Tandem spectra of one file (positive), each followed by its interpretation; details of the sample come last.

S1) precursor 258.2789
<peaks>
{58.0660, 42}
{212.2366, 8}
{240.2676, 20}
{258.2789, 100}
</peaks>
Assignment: Ion C16H36NO+, likely [M+H]+ of C16H35NO; structure open. Estimated probability 0.71. tR 25.8 min.
Possible structures for C16H35NO [M+H]+ (probability): 1-(dimethylamino)tetradecan-3-ol, CCCCCCCCCCCC(O)CCN(C)C: 19% | 14-ethoxytetradecan-1-amine, CCOCCCCCCCCCCCCCCN: 3% | other: 78%
Peaks: 258.2789 precursor | 58.0660 C3H8N+

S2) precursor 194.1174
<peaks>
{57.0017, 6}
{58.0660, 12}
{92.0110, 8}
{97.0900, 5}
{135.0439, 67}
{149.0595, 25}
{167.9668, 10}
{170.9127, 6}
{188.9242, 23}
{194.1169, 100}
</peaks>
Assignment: [M]+ of C11H16NO2; best candidate, uncertain: (4-carboxyphenyl)methyl-trimethylazanium, C[N+](C)(C)Cc1ccc(C(=O)O)cc1. Estimated probability 0.64. tR 26.3 min.
Possible structures for C11H16NO2 [M]+ (probability): (4-carboxyphenyl)methyl-trimethylazanium, C[N+](C)(C)Cc1ccc(C(=O)O)cc1: 64% | (3-carboxyphenyl)methyl-trimethylazanium, C[N+](C)(C)Cc1cccc(C(=O)O)c1: 3% | other: 33%
Peaks: 194.1169 precursor | 149.0595 C9H9O2+ (loss of C2H7N) | 135.0439 C8H7O2+ (loss of C3H9N) | 58.0660 C3H8N+

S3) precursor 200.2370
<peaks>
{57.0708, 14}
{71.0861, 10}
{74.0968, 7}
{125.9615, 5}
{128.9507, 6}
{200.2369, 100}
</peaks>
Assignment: Composition C13H30N+; not identified further. A better scan would help confirm this. Estimated probability 0.98. tR 26.4 min.
Peaks: 200.2369 precursor | 74.0968 C4H12N+ | 71.0861 C5H11+ | 57.0708 C4H9+

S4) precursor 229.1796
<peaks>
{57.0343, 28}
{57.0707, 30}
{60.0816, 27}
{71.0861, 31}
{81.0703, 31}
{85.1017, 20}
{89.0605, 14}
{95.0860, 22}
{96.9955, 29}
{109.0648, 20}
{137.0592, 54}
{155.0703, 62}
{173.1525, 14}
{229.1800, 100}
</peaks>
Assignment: Composition C13H25O3+; not identified further. tR 26.5 min.

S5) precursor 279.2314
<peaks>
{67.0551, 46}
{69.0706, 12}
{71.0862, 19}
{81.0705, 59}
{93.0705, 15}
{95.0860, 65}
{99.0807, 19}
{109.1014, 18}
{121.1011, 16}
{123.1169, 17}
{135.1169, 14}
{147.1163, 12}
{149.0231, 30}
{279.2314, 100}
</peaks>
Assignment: Tentatively the lipid FA 18:2;O (C18H32O3, [M+H-H2O]+). Estimated probability 0.53. tR 26.6 min.
Peaks: 279.2314 precursor | 147.1163 C11H15+ | 135.1169 C10H15+ | 123.1169 C9H15+ | 121.1011 C9H13+ | 109.1014 C8H13+ | 99.0807 C6H11O+ | 95.0860 C7H11+ | 93.0705 C7H9+ | 81.0705 C6H9+ | 71.0862 C5H11+ | 69.0706 C5H9+ | 67.0551 C5H7+

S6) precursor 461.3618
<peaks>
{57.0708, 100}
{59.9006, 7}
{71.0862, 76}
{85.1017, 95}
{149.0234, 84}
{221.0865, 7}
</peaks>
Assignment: Tentatively CC(C)CCCCCCCCOC(=O)c1ccccc1C(=O)OCCCCCCCC(C)C or a related isomer (C29H48O4, [M+H]+). Estimated probability 0.51. tR 26.6 min.
Possible structures for C29H48O4 [M+H]+ (probability): CC(C)CCCCCCCCOC(=O)c1ccccc1C(=O)OCCCCCCCC(C)C: 16% | 1-O-decyl 2-O-undecyl benzene-1,2-dicarboxylate, CCCCCCCCCCCOC(=O)c1ccccc1C(=O)OCCCCCCCCCC: 8% | CC(C)CCCCCCCCCCOC(=O)c1ccccc1C(=O)OCCCCCC(C)C: 5% | 1-O-decyl 2-O-(9-methyldecyl) benzene-1,2-dicarboxylate, CCCCCCCCCCOC(=O)c1ccccc1C(=O)OCCCCCCCCC(C)C: 4% | 2-O-(8-methylnonyl) 1-O-undecyl benzene-1,2-dicarboxylate, CCCCCCCCCCCOC(=O)c1ccccc1C(=O)OCCCCCCCC(C)C: 3% | other: 64%
Peaks: 149.0234 C8H5O3+ | 85.1017 C6H13+ | 71.0862 C5H11+ | 57.0708 C4H9+

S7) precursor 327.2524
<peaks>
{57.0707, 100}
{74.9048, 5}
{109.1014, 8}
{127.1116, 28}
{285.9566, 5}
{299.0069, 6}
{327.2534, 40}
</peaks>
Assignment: Best ion formula, uncertain: C19H35O4+. tR 26.7 min.
Peaks: 327.2534 precursor | 127.1116 C8H15O+ | 109.1014 C8H13+ | 57.0707 C4H9+

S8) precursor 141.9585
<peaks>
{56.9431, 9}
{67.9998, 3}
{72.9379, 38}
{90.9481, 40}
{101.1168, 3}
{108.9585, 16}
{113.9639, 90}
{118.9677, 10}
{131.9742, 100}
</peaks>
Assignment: Likely inorganic or metal-containing ion. Estimated probability 0.80. tR 27.0 min.

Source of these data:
MS platform: Q Exactive
Material: sewage sludge
Method: iterative inclusion list acquisition
Project: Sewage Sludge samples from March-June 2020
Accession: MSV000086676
